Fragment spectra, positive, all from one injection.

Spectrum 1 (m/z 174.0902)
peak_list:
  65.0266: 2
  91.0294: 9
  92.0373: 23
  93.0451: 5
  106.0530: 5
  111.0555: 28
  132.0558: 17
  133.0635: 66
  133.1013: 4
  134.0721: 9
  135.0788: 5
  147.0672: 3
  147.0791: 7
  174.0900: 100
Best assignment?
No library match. No confident formula. Fragments with one fitting formula: 132.0558 C7H6N3+. Observed at 9.1 min.

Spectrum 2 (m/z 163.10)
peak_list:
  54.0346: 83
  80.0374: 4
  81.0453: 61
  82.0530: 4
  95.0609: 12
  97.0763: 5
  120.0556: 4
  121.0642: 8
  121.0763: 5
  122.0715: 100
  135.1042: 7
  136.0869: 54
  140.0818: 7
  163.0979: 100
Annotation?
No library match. No confident formula. Fragments with one fitting formula: 95.0609 C5H7N2+, 81.0453 C4H5N2+, 54.0346 C3H4N+. Observed at 9.0 min.

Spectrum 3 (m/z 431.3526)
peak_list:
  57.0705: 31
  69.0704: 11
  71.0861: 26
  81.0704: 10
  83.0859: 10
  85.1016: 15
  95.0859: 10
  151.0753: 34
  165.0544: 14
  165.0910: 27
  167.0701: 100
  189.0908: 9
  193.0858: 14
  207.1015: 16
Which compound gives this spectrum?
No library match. No confident formula. Fragments with one fitting formula: 95.0859 C7H11+, 85.1016 C6H13+, 83.0859 C6H11+, 81.0704 C6H9+, 71.0861 C5H11+, 69.0704 C5H9+, 57.0705 C4H9+. Observed at 9.1 min.

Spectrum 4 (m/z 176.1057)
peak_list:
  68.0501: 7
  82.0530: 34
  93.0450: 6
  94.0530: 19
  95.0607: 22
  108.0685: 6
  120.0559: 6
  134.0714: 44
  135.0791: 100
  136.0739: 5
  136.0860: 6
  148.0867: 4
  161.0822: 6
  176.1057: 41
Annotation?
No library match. No confident formula. Fragments with one fitting formula: 134.0714 C7H8N3+, 68.0501 C4H6N+. Observed at 8.9 min.

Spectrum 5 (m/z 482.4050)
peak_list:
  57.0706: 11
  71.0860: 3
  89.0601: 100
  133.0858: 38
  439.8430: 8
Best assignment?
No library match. No confident formula. Fragments with one fitting formula: 89.0601 C4H9O2+, 57.0706 C4H9+. Observed at 9.1 min.

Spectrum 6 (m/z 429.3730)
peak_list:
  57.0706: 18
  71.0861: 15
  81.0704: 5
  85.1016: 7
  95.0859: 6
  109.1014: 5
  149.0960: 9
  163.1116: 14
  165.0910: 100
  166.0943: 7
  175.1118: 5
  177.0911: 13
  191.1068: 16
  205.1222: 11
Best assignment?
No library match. No confident formula. Fragments with one fitting formula: 109.1014 C8H13+, 95.0859 C7H11+, 85.1016 C6H13+, 71.0861 C5H11+, 57.0706 C4H9+. Observed at 9.0 min.

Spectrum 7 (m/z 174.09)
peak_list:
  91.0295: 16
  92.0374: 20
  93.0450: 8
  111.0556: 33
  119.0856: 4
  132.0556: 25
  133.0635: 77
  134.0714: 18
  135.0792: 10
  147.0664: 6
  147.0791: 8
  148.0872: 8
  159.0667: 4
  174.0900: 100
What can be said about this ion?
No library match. No confident formula. Fragments with one fitting formula: 134.0714 C7H8N3+, 132.0556 C7H6N3+, 119.0856 C9H11+. Observed at 9.1 min.

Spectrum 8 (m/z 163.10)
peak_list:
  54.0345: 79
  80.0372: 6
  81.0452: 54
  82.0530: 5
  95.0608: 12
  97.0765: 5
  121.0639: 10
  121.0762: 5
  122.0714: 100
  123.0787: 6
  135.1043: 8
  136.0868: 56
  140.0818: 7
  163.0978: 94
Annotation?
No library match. No confident formula. Fragments with one fitting formula: 95.0608 C5H7N2+, 81.0452 C4H5N2+, 54.0345 C3H4N+. Observed at 9.1 min.

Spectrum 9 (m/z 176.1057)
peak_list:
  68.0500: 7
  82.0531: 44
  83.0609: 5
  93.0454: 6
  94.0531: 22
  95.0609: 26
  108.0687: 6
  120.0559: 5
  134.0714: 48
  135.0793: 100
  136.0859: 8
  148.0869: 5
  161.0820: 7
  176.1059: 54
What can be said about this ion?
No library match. No confident formula. Fragments with one fitting formula: 134.0714 C7H8N3+, 68.0500 C4H6N+. Observed at 9.1 min.

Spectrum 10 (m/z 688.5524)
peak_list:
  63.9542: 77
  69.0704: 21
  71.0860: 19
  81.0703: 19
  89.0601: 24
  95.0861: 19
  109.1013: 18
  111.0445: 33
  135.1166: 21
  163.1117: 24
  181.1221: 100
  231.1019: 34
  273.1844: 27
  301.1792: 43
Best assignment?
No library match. No confident formula. Fragments with one fitting formula: 111.0445 C6H7O2+, 109.1013 C8H13+, 95.0861 C7H11+, 89.0601 C4H9O2+, 81.0703 C6H9+, 71.0860 C5H11+, 69.0704 C5H9+. Observed at 9.1 min.

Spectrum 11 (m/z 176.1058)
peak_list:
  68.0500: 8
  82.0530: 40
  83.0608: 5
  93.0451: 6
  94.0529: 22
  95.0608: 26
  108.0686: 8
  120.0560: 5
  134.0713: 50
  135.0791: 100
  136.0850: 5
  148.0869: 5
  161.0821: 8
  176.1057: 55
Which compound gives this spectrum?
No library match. No confident formula. Fragments with one fitting formula: 148.0869 C8H10N3+, 134.0713 C7H8N3+, 68.0500 C4H6N+. Observed at 9.1 min.

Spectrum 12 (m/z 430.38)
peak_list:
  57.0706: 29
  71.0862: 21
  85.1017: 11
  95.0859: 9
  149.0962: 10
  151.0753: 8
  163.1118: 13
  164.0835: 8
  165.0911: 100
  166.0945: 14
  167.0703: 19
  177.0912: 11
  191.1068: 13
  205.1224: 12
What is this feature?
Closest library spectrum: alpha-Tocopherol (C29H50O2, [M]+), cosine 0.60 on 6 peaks; too weak to name it. No confident formula. Fragments with one fitting formula: 95.0859 C7H11+, 85.1017 C6H13+, 71.0862 C5H11+, 57.0706 C4H9+. Observed at 9.0 min.

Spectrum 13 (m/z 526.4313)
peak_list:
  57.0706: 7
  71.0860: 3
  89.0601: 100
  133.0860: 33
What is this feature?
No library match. No confident formula. Fragments with one fitting formula: 89.0601 C4H9O2+, 57.0706 C4H9+. Observed at 9.1 min.

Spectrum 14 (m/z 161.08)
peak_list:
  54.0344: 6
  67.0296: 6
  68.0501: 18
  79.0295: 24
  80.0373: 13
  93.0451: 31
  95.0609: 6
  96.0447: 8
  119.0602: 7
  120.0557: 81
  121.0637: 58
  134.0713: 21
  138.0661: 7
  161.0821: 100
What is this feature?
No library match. No confident formula. Fragments with one fitting formula: 119.0602 C7H7N2+, 96.0447 C5H6NO+, 95.0609 C5H7N2+, 93.0451 C5H5N2+, 79.0295 C4H3N2+, 68.0501 C4H6N+, 67.0296 C3H3N2+, 54.0344 C3H4N+. Observed at 9.2 min.

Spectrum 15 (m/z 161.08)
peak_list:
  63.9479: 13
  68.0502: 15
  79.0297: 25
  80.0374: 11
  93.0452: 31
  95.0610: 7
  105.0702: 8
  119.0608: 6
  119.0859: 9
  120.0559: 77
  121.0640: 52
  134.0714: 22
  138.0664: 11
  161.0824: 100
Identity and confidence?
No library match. No confident formula. Fragments with one fitting formula: 95.0610 C5H7N2+, 93.0452 C5H5N2+, 68.0502 C4H6N+. Observed at 9.0 min.

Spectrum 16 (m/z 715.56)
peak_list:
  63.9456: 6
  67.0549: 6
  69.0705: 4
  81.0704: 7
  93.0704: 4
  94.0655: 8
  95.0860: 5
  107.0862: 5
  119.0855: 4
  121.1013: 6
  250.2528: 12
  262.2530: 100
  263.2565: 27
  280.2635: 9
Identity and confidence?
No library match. No confident formula. Fragments with one fitting formula: 107.0862 C8H11+, 94.0655 C6H8N+, 81.0704 C6H9+, 67.0549 C5H7+. Observed at 9.0 min.

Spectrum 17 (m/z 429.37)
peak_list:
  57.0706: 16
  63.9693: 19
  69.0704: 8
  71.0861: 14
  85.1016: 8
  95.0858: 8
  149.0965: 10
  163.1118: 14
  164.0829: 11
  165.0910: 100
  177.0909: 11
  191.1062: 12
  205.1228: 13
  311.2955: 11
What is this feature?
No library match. No confident formula. Fragments with one fitting formula: 149.0965 C10H13O+, 95.0858 C7H11+, 85.1016 C6H13+, 71.0861 C5H11+, 69.0704 C5H9+, 57.0706 C4H9+. Observed at 9.1 min.

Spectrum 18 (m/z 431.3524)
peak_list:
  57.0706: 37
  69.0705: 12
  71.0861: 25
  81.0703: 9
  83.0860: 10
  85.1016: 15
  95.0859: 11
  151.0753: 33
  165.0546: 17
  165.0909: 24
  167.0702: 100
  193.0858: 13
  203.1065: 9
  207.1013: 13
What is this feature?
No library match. No confident formula. Fragments with one fitting formula: 95.0859 C7H11+, 85.1016 C6H13+, 83.0860 C6H11+, 81.0703 C6H9+, 71.0861 C5H11+, 69.0705 C5H9+, 57.0706 C4H9+. Observed at 9.1 min.

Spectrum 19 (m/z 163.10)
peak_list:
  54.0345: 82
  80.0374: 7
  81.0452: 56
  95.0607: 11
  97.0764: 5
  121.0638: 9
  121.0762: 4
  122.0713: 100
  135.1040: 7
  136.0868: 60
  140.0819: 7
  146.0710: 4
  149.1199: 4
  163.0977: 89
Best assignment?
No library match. No confident formula. Fragments with one fitting formula: 95.0607 C5H7N2+, 81.0452 C4H5N2+, 54.0345 C3H4N+. Observed at 9.2 min.

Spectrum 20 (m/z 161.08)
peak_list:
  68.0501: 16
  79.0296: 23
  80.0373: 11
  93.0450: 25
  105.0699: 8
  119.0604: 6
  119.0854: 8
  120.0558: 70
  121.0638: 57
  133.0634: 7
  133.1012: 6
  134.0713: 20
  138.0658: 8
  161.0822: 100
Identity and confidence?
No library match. No confident formula. Fragments with one fitting formula: 93.0450 C5H5N2+, 79.0296 C4H3N2+, 68.0501 C4H6N+. Observed at 8.9 min.

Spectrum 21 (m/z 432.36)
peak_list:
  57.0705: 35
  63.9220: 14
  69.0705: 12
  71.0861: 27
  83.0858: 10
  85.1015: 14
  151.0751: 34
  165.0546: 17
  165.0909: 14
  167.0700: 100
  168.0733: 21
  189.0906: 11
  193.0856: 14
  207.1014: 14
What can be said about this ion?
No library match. No confident formula. Fragments with one fitting formula: 85.1015 C6H13+, 83.0858 C6H11+, 71.0861 C5H11+, 69.0705 C5H9+, 57.0705 C4H9+. Observed at 9.1 min.

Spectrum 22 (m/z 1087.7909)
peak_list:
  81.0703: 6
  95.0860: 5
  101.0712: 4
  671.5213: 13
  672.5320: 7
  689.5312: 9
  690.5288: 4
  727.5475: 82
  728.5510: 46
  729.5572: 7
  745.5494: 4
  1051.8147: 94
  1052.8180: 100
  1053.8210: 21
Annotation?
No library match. No confident formula. Fragments with one fitting formula: 95.0860 C7H11+, 81.0703 C6H9+. Observed at 8.9 min.

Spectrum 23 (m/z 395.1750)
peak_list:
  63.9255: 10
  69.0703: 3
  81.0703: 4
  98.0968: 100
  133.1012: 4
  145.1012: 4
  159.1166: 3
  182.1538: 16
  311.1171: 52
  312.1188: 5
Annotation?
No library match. No confident formula. Fragments with one fitting formula: 98.0968 C6H12N+. Observed at 9.1 min.

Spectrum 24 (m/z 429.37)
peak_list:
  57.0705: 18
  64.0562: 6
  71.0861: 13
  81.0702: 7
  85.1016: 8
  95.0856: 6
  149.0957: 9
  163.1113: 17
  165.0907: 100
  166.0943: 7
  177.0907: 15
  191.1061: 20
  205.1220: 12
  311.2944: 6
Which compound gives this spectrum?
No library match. No confident formula. Fragments with one fitting formula: 95.0856 C7H11+, 85.1016 C6H13+, 81.0702 C6H9+, 71.0861 C5H11+, 57.0705 C4H9+. Observed at 9.2 min.

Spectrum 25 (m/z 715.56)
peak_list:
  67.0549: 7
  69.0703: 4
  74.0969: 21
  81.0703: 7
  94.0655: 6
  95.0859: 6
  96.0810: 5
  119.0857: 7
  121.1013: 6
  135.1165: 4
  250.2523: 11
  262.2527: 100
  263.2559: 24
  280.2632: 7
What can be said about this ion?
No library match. No confident formula. Fragments with one fitting formula: 119.0857 C9H11+, 95.0859 C7H11+, 94.0655 C6H8N+, 81.0703 C6H9+, 74.0969 C4H12N+, 67.0549 C5H7+. Observed at 9.1 min.

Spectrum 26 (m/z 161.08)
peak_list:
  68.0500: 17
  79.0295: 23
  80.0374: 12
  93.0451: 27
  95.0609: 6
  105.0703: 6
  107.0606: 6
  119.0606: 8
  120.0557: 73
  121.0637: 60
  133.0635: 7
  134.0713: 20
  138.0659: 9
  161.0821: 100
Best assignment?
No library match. No confident formula. Fragments with one fitting formula: 107.0606 C6H7N2+, 95.0609 C5H7N2+, 93.0451 C5H5N2+, 79.0295 C4H3N2+, 68.0500 C4H6N+. Observed at 9.1 min.

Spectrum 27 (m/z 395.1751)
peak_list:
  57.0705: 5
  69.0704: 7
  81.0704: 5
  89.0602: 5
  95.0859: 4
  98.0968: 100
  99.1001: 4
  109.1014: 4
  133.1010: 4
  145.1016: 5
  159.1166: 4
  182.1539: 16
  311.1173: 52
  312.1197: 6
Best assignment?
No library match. No confident formula. Fragments with one fitting formula: 98.0968 C6H12N+, 89.0602 C4H9O2+, 69.0704 C5H9+, 57.0705 C4H9+. Observed at 9.1 min.

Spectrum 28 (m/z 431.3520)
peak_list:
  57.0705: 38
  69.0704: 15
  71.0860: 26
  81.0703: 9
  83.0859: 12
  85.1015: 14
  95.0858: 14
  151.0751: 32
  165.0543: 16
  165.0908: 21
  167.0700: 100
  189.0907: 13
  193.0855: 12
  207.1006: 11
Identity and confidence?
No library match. No confident formula. Fragments with one fitting formula: 95.0858 C7H11+, 85.1015 C6H13+, 83.0859 C6H11+, 81.0703 C6H9+, 71.0860 C5H11+, 69.0704 C5H9+, 57.0705 C4H9+. Observed at 9.0 min.

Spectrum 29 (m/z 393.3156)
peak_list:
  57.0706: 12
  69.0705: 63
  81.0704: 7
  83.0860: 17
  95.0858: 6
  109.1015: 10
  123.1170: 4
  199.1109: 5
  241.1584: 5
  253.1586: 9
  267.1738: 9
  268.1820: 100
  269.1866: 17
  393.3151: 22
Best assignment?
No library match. No confident formula. Fragments with one fitting formula: 109.1015 C8H13+, 95.0858 C7H11+, 83.0860 C6H11+, 81.0704 C6H9+, 69.0705 C5H9+, 57.0706 C4H9+. Observed at 9.0 min.

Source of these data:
Sample origin: Euphorbiaceae
Mass spectrometer: Q-Exactive Plus
Preparation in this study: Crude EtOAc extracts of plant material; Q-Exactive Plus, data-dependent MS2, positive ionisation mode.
Method: Q-Exactive Plus, ddMS2, positive mode
Material: plant crude extract
Setting: New Caledonia
Extract: ethyl acetate
Title: New Caledonian Euphorbiaceae part1
Repository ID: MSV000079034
